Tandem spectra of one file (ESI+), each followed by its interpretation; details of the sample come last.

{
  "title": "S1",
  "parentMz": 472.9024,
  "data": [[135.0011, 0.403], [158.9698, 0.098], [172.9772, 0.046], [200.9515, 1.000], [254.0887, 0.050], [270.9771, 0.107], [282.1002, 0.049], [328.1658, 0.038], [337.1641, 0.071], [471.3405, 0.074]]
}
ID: Reads as inorganic or metal-containing ion. RT 12.1 min.

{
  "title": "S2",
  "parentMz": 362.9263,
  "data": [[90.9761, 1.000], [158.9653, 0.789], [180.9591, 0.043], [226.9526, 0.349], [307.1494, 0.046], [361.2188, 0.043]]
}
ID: Reads as inorganic or metal-containing ion. RT 12.2 min.

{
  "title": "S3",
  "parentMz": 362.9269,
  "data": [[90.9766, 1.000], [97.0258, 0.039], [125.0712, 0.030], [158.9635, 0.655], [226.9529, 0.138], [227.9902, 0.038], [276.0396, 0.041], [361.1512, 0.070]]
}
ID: Reads as inorganic or metal-containing ion. RT 12.2 min.

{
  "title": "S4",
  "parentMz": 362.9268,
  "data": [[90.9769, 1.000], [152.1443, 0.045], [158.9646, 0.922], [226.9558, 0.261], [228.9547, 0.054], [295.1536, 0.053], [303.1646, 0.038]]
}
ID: Probably not a sample metabolite as such: salt cluster ion, C5H5O10Na6+. RT 12.2 min.

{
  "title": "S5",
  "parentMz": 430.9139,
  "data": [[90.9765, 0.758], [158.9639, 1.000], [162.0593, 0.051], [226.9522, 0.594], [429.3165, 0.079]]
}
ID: Probably not a sample metabolite as such: salt cluster ion, C6H6O12Na7+. RT 12.2 min.

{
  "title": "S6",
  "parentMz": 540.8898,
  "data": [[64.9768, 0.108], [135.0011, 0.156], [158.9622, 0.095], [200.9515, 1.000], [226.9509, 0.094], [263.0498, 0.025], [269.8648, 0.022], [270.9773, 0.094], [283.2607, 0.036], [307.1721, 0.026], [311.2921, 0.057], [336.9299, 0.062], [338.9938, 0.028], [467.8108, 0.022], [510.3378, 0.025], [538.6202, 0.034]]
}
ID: Reads as inorganic or metal-containing ion. RT 12.2 min.

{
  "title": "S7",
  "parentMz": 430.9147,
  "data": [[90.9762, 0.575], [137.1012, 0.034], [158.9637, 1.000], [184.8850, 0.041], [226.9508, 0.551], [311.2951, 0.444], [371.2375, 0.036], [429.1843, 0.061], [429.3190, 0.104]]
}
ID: Probably not a sample metabolite as such: salt cluster ion, C6H6O12Na7+. RT 12.3 min.

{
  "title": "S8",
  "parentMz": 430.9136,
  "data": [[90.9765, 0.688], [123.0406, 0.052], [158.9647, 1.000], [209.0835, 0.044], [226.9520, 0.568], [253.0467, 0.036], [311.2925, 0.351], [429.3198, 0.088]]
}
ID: Probably not a sample metabolite as such: salt cluster ion, C6H6O12Na7+. RT 12.3 min.

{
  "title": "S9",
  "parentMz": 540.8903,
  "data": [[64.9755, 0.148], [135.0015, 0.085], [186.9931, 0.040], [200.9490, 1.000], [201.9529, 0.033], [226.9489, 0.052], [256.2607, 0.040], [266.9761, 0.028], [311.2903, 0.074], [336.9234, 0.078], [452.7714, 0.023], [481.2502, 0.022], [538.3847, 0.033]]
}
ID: Reads as inorganic or metal-containing ion. RT 12.4 min.

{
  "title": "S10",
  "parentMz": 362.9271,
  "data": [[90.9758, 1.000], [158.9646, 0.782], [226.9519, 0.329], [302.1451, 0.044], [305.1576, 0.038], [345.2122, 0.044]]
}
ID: Reads as inorganic or metal-containing ion. RT 12.5 min.

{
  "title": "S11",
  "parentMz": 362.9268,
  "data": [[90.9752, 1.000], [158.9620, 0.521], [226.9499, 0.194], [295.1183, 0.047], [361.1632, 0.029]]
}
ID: Reads as inorganic or metal-containing ion. RT 12.5 min.

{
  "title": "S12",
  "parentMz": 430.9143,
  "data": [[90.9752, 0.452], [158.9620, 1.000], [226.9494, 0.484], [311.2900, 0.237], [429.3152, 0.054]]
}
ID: Probably not a sample metabolite as such: salt cluster ion, C6H6O12Na7+. RT 12.5 min.

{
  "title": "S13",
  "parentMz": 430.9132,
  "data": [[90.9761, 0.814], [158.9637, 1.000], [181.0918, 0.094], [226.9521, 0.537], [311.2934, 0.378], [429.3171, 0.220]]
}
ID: Probably not a sample metabolite as such: salt cluster ion, C6H6O12Na7+. RT 12.6 min.

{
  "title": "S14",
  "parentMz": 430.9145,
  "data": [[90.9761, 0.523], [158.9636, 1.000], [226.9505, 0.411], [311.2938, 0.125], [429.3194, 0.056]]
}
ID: Probably not a sample metabolite as such: salt cluster ion, C6H6O12Na7+. RT 12.6 min.

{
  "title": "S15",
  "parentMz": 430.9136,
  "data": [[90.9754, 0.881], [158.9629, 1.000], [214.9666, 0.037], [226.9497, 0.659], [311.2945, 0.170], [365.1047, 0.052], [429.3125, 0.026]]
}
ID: Probably not a sample metabolite as such: salt cluster ion, C6H6O12Na7+. RT 12.6 min.

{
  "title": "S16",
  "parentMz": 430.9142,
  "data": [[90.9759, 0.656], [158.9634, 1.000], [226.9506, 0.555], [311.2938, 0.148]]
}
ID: Probably not a sample metabolite as such: salt cluster ion, C6H6O12Na7+. RT 12.7 min.

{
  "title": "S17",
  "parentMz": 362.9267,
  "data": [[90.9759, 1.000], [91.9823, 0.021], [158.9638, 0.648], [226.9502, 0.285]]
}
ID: Reads as inorganic or metal-containing ion. RT 12.7 min.

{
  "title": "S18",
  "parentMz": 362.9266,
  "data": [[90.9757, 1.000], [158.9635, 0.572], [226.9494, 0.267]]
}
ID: Reads as inorganic or metal-containing ion. RT 12.7 min.

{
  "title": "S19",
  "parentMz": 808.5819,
  "data": [[86.0962, 0.055, "C5H12N+"], [146.9812, 0.920, "C2H5NaO4P+"], [158.9644, 0.030], [200.9524, 0.079], [226.9518, 0.046], [247.2366, 0.020], [336.9285, 0.035], [404.9131, 0.023], [467.2526, 0.035], [472.9015, 0.024], [504.3461, 0.020], [526.3287, 0.030], [603.5333, 0.237], [604.5356, 0.074], [625.5147, 0.507], [749.5062, 0.480, "C41H75NaO8P+"], [751.5087, 0.055], [808.5791, 1.000, "C44H84NNaO8P+ precursor"]]
}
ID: Tentative composition C44H84NNaO8P+. RT 12.8 min.

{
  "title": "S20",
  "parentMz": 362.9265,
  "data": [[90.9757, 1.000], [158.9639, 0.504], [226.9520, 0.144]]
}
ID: Probably not a sample metabolite as such: salt cluster ion, C5H5O10Na6+. RT 12.8 min.

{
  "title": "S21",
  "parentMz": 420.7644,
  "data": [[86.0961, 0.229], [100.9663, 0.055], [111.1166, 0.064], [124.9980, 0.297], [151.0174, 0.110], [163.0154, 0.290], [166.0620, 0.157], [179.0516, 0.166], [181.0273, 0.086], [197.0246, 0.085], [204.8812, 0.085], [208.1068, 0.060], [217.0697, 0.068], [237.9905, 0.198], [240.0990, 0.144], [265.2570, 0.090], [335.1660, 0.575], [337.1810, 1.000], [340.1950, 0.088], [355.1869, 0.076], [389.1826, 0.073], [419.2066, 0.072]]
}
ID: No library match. No formula scored well. Low-mass fragments fit 111.1166 C8H15+, 86.0961 C5H12N+. Commonly read as 86.0961 (leucine or isoleucine immonium), though other structures fit. RT 12.9 min.

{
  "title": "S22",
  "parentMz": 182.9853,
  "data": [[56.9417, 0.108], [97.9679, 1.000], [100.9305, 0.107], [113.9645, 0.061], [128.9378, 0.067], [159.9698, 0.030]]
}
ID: Probably not a sample metabolite as such: iron adduct ion, FeC5H7N2O2+. RT 12.9 min.

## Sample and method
Source: Pseudomonas aeruginosa
MS platform: impact HD
Preparation in this study: Cultures in SCFM2 at 37 C for 48 h, extracted with ethyl acetate/methanol, dried, resuspended in methanol. Kinetex C18 UPLC, water-acetonitrile gradient with formic acid, Bruker Maxis II qTOF, positive ion data-dependent MS/MS.
Sample: time: 48 h; strain: nmFLRO1 (non-mucoid clinical isolate); material: culture in artificial sputum medium; medium: dialyzed mucin SCFM2 artificial sputum medium
Study: Pseudomonas aeruginosa Strains in dBSM SCFM2
MassIVE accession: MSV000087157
